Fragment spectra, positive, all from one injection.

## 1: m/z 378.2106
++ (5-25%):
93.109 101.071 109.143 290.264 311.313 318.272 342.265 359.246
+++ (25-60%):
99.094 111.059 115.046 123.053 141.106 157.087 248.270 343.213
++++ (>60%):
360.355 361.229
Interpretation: By mass alone: 101.071 C4H9N2O+. Eluted at 425 s.

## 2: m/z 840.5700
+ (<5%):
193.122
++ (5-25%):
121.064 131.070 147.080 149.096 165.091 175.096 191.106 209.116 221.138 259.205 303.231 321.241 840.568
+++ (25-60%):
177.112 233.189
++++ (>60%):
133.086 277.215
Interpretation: By mass alone: 149.096 C10H13O+, 133.086 C6H13O3+, 131.070 C6H11O3+, 121.064 C8H9O+. Often a marker: 133.086 (polyethylene glycol unit); isomers are possible. Eluted at 329 s.

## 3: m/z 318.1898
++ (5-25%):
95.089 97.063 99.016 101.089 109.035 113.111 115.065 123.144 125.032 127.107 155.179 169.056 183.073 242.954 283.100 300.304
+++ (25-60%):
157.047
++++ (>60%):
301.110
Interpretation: The ion is C15H28NO6+. This scan alone may not settle the call. Much of the strong signal is not assigned to this ion. Eluted at 385 s.

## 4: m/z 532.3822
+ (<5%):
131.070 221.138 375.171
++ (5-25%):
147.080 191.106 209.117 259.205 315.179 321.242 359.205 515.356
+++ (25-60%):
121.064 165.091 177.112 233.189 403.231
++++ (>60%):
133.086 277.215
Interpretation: [M+NH4]+ of C28H50O8, probably CC(C)(C)CC(C)(C)c1ccc(OCCOCCOCCOCCOCCOCCOCCO)cc1. Class: Benzene and substituted derivatives. Confidence 0.73. Eluted at 357 s.
Chance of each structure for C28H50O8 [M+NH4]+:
- CC(C)(C)CC(C)(C)c1ccc(OCCOCCOCCOCCOCCOCCOCCO)cc1 0.73
- something else 0.27
Assigned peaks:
- 121.064: C8H9O+
- 147.080: C10H11O+
- 165.091: C10H13O2+
- 191.106: C12H15O2+
- 209.117: C12H17O3+
- 233.189: C16H25O+ (piece *CCOc1ccc(C(C)(C)CC(C)(C)C)cc1)
- 259.205: C18H27O+
- 277.215: C18H29O2+ (piece *CCOCCOc1ccc(C(C)(C)CC(C)(C)C)cc1)
- 315.179: C16H27O6+
- 359.205: C18H31O7+
- 403.231: C20H35O8+ (piece *c1ccc(OCCOCCOCCOCCOCCOCCOCCO)cc1)
- 515.356: C28H51O8+

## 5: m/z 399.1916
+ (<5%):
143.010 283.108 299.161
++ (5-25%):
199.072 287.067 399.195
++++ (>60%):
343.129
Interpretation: Tentative composition C22H27N2O5+. This scan alone may not settle the call. Eluted at 319 s.

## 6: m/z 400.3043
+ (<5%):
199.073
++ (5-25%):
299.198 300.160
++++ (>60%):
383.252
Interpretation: The ion is C22H42NO5+. This scan alone may not settle the call. Much of the strong signal is not assigned to this ion. Eluted at 379 s.

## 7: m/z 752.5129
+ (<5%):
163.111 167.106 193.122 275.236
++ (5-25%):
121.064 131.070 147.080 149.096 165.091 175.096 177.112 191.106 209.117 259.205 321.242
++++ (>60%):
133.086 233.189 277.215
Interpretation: Tentatively CC(C)(C)CC(C)(C)c1ccc(OCCOCCOCCOCCOCCOCCOCCOCCOCCOCCOCCOCCO)cc1 or a related isomer (C38H70O13, [M+NH4]+). Confidence 0.51. Eluted at 335 s.
Chance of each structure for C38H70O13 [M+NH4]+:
- CC(C)(C)CC(C)(C)c1ccc(OCCOCCOCCOCCOCCOCCOCCOCCOCCOCCOCCOCCO)cc1 0.42
- CCCCCCCCc1ccc(OCCOCCOCCOCCOCCOCCOCCOCCOCCOCCOCCOCCO)cc1 0.17
- something else 0.41
Assigned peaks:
- 121.064: C8H9O+
- 131.070: C6H11O3+
- 133.086: C6H13O3+
- 147.080: C10H11O+
- 149.096: C10H13O+
- 165.091: C10H13O2+
- 167.106: C10H15O2+
- 175.096: C8H15O4+
- 177.112: C8H17O4+
- 191.106: C12H15O2+
- 209.117: C12H17O3+
- 233.189: C16H25O+
- 259.205: C18H27O+
- 277.215: C18H29O2+
- 321.242: C20H33O3+

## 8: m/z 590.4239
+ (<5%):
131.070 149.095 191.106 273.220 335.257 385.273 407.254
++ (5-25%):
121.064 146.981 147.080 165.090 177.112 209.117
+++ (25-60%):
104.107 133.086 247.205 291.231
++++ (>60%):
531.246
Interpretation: The ion is C31H60NO9+. Class: Phenol ethers. Confidence 0.98. Eluted at 399 s.
Assigned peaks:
- 121.064: C8H9O+
- 147.080: C10H11O+
- 165.090: C10H13O2+
- 209.117: C12H17O3+
- 247.205: C17H27O+
- 291.231: C19H31O2+

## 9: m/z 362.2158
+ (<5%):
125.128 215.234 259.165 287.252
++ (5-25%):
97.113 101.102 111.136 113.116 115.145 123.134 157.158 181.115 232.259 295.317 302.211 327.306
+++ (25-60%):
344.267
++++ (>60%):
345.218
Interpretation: The ion is C17H32NO7+. This scan alone may not settle the call. Eluted at 393 s.

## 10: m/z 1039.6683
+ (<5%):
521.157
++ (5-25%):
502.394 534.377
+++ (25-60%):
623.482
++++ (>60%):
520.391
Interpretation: Tentative composition C52H101N2O14P2+. This scan alone may not settle the call. Much of the strong signal is not assigned to this ion. Eluted at 413 s.

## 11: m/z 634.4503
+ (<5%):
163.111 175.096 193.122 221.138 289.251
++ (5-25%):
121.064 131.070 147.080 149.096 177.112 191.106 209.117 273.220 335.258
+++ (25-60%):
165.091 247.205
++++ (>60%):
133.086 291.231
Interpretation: [M+NH4]+ of C33H60O10; best candidate, uncertain: Nonoxynol-9, CCCCCCCCCc1ccc(OCCOCCOCCOCCOCCOCCOCCOCCOCCO)cc1. Class: Phenol ethers. Confidence 0.52. Eluted at 392 s.
Chance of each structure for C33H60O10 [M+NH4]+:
- Nonoxynol-9, CCCCCCCCCc1ccc(OCCOCCOCCOCCOCCOCCOCCOCCOCCO)cc1 0.52
- CCC(C)CCC(CC)c1ccc(OCCOCCOCCOCCOCCOCCOCCOCCOCCO)cc1 0.07
- CCC(C)CC(C)(CC)c1ccc(OCCOCCOCCOCCOCCOCCOCCOCCOCCO)cc1 0.06
- CCCCCCC(C)(C)c1ccc(OCCOCCOCCOCCOCCOCCOCCOCCOCCO)cc1 0.05
- something else 0.30
Assigned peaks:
- 121.064: C8H9O+
- 131.070: C6H11O3+
- 133.086: C6H13O3+
- 147.080: C10H11O+
- 149.096: C10H13O+
- 163.111: C11H15O+
- 165.091: C10H13O2+
- 177.112: C8H17O4+
- 191.106: C12H15O2+
- 209.117: C12H17O3+
- 247.205: C17H27O+
- 273.220: C19H29O+
- 291.231: C19H31O2+
- 335.258: C21H35O3+

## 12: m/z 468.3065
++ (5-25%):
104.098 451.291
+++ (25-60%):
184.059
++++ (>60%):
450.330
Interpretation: The ion is C22H47NO7P+. This scan alone may not settle the call. Much of the strong signal is not assigned to this ion. Eluted at 384 s.

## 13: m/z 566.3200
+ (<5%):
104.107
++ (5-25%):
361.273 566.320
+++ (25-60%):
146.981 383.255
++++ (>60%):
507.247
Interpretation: Likely the lipid LPC 20:4 (C28H50NO7P, [M+Na]+). Confidence 0.85. Eluted at 395 s.
Assigned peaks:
- 146.981: C2H5NaO4P+
- 361.273: C23H37O3+
- 507.247: C25H41NaO7P+
- 566.320: C28H50NNaO7P+ (precursor)

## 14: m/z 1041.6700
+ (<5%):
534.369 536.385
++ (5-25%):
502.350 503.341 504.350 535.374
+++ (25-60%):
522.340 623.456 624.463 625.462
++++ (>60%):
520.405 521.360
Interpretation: Tentative composition C52H101N2O14P2+. The selected precursor is its M+2 isotope peak. Eluted at 416 s.

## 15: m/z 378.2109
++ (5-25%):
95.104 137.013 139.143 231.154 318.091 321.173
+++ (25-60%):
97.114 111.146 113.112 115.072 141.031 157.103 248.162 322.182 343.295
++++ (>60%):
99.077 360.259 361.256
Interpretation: Tentative composition C17H32NO8+. The call may need more than this one scan. Much of the strong signal is not assigned to this ion. Eluted at 338 s.

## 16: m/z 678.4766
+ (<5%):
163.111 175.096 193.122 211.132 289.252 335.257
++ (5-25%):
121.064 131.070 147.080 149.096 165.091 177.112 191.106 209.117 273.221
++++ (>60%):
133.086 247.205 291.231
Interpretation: Tentatively CCCCCCCCCc1ccc(OCCOCCOCCOCCOCCOCCOCCOCCOCCOCCO)cc1 or a related isomer (C35H64O11, [M+NH4]+). Class: Phenol ethers. Confidence 0.53. Eluted at 388 s.
Chance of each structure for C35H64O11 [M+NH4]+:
- CCCCCCCCCc1ccc(OCCOCCOCCOCCOCCOCCOCCOCCOCCOCCO)cc1 0.34
- CC(C)CC(C)CC(C)c1ccc(OCCOCCOCCOCCOCCOCCOCCOCCOCCOCCO)cc1 0.06
- CCC(C)CCC(CC)c1ccc(OCCOCCOCCOCCOCCOCCOCCOCCOCCOCCO)cc1 0.06
- CCCCCCC(C)(C)c1ccc(OCCOCCOCCOCCOCCOCCOCCOCCOCCOCCO)cc1 0.04
- CC(C)CCCCCCc1ccc(OCCOCCOCCOCCOCCOCCOCCOCCOCCOCCO)cc1 0.03
- something else 0.47
Assigned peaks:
- 121.064: C8H9O+
- 131.070: C6H11O3+
- 133.086: C6H13O3+
- 147.080: C10H11O+
- 149.096: C10H13O+
- 163.111: C11H15O+
- 165.091: C10H13O2+
- 175.096: C8H15O4+
- 177.112: C8H17O4+
- 191.106: C12H15O2+
- 193.122: C12H17O2+
- 209.117: C12H17O3+
- 247.205: C17H27O+
- 273.221: C19H29O+
- 289.252: C20H33O+
- 291.231: C19H31O2+
- 335.257: C21H35O3+

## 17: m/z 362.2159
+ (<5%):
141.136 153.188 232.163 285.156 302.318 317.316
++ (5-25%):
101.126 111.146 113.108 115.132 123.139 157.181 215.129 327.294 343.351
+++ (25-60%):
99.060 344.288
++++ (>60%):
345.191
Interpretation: The ion is C17H32NO7+. This scan alone may not settle the call. Eluted at 349 s.

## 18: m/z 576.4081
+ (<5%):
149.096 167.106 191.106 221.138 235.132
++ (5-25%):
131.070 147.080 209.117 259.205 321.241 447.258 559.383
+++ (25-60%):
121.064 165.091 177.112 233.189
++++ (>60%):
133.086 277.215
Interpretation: [M+NH4]+ of C30H54O9; best candidate, uncertain: Anapoe-X-114, CC(C)(C)CC(C)(C)c1ccc(OCCOCCOCCOCCOCCOCCOCCOCCO)cc1. Class: Benzene and substituted derivatives. Confidence 0.61. Eluted at 360 s.
Chance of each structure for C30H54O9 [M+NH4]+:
- Anapoe-X-114, CC(C)(C)CC(C)(C)c1ccc(OCCOCCOCCOCCOCCOCCOCCOCCO)cc1 0.61
- something else 0.39
Assigned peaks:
- 121.064: C8H9O+
- 131.070: C6H11O3+
- 133.086: C6H13O3+
- 147.080: C10H11O+
- 149.096: C10H13O+
- 165.091: C10H13O2+
- 167.106: C10H15O2+
- 177.112: C8H17O4+
- 191.106: C12H15O2+
- 209.117: C12H17O3+
- 221.138: C10H21O5+
- 233.189: C16H25O+
- 259.205: C18H27O+
- 277.215: C18H29O2+
- 447.258: C22H39O9+
- 559.383: C30H55O9+

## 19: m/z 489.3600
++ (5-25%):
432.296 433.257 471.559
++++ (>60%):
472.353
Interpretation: Tentative composition C26H50NO7+. The selected precursor is its M+1 isotope peak. Eluted at 369 s.

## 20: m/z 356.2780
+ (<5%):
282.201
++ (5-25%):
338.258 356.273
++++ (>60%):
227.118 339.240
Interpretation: Tentative composition C20H38NO4+. This scan alone may not settle the call. Much of the strong signal is not assigned to this ion. Eluted at 388 s.

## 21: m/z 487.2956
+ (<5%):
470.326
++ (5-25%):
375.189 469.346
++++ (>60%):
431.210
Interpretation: The ion is C29H44O4P+. This scan alone may not settle the call. Much of the strong signal is not assigned to this ion. Eluted at 375 s.

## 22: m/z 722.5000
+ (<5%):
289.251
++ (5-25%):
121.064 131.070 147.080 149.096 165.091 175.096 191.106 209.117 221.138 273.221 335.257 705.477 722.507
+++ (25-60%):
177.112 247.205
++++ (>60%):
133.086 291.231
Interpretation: Tentatively CCCCCCCCCc1ccc(OCCOCCOCCOCCOCCOCCOCCOCCOCCOCCOCCO)cc1 or a related isomer (C37H68O12, [M+NH4]+). Class: Phenol ethers. Confidence 0.53. Eluted at 385 s.
Chance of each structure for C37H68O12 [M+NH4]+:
- CCCCCCCCCc1ccc(OCCOCCOCCOCCOCCOCCOCCOCCOCCOCCOCCO)cc1 0.39
- CCCCCCC(C)(C)c1ccc(OCCOCCOCCOCCOCCOCCOCCOCCOCCOCCOCCO)cc1 0.05
- CCC(C)CCC(CC)c1ccc(OCCOCCOCCOCCOCCOCCOCCOCCOCCOCCOCCO)cc1 0.05
- CCCCCC(C)(CC)c1ccc(OCCOCCOCCOCCOCCOCCOCCOCCOCCOCCOCCO)cc1 0.04
- something else 0.47
Assigned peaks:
- 121.064: C8H9O+
- 131.070: C6H11O3+
- 133.086: C6H13O3+
- 147.080: C10H11O+
- 149.096: C10H13O+
- 165.091: C10H13O2+
- 175.096: C8H15O4+
- 177.112: C8H17O4+
- 191.106: C12H15O2+
- 209.117: C12H17O3+
- 221.138: C10H21O5+
- 247.205: C17H27O+
- 273.221: C19H29O+
- 289.251: C20H33O+
- 291.231: C19H31O2+
- 335.257: C21H35O3+
- 705.477: C37H69O12+
- 722.507: C37H72NO12+ (precursor)

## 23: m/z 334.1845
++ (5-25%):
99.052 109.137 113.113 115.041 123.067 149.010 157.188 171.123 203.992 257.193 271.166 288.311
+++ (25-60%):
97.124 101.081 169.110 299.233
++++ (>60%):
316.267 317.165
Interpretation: The ion is C15H28NO7+. This scan alone may not settle the call. Eluted at 363 s.

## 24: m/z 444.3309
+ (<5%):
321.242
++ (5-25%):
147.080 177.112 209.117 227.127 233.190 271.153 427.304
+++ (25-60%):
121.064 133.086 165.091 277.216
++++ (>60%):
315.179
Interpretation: [M+NH4]+ of C24H42O6, probably CC(C)(C)CC(C)(C)c1ccc(OCCOCCOCCOCCOCCO)cc1. Class: Benzene and substituted derivatives. Confidence 0.71. Eluted at 370 s.
Chance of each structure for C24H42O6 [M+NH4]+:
- CC(C)(C)CC(C)(C)c1ccc(OCCOCCOCCOCCOCCO)cc1 0.71
- CCCCCC(C)(C)c1ccc(OCCOCCOCCOCCOCCO)cc1 0.04
- something else 0.25
Assigned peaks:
- 121.064: C8H9O+
- 147.080: C10H11O+
- 165.091: C10H13O2+
- 209.117: C12H17O3+
- 227.127: C12H19O4+
- 233.190: C16H25O+ (piece *CCOc1ccc(C(C)(C)CC(C)(C)C)cc1)
- 271.153: C14H23O5+
- 315.179: C16H27O6+ (piece *c1ccc(OCCOCCOCCOCCOCCO)cc1)
- 427.304: C24H43O6+

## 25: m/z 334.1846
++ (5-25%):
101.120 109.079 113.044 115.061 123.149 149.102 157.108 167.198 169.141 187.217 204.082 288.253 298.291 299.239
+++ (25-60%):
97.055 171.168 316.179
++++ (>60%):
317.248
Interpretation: The ion is C15H28NO7+. This scan alone may not settle the call. Eluted at 326 s.

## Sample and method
MS platform: LTQ Velos ETD
Sample: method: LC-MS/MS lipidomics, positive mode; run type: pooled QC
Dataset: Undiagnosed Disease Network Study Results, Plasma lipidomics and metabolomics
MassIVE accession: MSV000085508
